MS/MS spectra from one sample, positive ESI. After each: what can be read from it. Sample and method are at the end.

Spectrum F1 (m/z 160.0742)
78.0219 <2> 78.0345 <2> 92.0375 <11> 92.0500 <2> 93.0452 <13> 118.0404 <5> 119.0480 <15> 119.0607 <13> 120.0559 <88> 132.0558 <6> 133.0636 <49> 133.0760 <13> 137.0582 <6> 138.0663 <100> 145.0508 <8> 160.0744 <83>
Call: Precursor loses HCN to 133.0636. By mass alone: 132.0558 C7H6N3+, 120.0559 C6H6N3+, 119.0607 C7H7N2+, 118.0404 C6H4N3+, 93.0452 C5H5N2+. Elutes at 781 s.

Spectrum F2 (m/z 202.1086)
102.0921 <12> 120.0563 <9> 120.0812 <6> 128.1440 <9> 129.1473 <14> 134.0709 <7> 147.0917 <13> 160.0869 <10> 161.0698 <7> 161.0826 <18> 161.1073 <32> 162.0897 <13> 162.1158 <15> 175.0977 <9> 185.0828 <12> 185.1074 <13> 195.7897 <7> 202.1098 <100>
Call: Ion formula C10H12N5+; adduct and structure open. This scan alone may not settle the call. Elutes at 782 s.
Assigned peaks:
- 120.0563 C6H6N3+ (loss of C4H6N2)
- 120.0812 C8H10N+ (loss of C2H2N4)
- 134.0709 C7H8N3+ (loss of C3H4N2)
- 147.0917 C9H11N2+ (loss of CHN3)
- 160.0869 C9H10N3+ (loss of CH2N2)
- 161.0698 C7H7N5+•
- 161.0826 C8H9N4+ (loss of C2H3N)
- 162.0897 C8H10N4+•
- 175.0977 C9H11N4+ (loss of HCN)
- 185.0828 C10H9N4+ (loss of NH3)
- 202.1098 precursor

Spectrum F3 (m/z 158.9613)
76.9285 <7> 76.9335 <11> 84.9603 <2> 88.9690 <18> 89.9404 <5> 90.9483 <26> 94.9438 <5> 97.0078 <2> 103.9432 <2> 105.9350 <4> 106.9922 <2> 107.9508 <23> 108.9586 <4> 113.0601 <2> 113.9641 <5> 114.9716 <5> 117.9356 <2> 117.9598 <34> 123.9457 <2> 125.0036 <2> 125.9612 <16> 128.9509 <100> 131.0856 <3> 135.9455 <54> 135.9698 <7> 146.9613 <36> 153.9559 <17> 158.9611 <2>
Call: Likely inorganic or metal-containing ion. Elutes at 789 s.

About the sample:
Source given for the study: environmental samples
MS platform: Q Exactive
Preparation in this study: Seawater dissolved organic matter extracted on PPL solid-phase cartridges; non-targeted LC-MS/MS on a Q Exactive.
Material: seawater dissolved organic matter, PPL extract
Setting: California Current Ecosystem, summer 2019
Extract: PPL solid-phase extraction
Project: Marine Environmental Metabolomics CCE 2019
